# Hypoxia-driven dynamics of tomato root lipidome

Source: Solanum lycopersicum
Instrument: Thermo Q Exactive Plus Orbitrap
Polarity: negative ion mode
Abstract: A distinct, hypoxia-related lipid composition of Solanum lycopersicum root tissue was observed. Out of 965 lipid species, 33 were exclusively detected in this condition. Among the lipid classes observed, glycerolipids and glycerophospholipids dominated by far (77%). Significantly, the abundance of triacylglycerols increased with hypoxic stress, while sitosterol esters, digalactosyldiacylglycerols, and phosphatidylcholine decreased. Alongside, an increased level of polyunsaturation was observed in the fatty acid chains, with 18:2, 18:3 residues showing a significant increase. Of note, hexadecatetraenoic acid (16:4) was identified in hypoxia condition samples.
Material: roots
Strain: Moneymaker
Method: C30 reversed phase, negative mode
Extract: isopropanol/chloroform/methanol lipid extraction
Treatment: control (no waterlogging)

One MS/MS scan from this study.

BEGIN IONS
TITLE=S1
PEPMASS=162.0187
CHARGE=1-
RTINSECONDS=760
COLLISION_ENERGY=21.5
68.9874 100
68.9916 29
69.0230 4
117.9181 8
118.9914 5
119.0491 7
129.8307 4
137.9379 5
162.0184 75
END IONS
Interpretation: Likely inorganic or metal-containing ion. (p = 0.80)
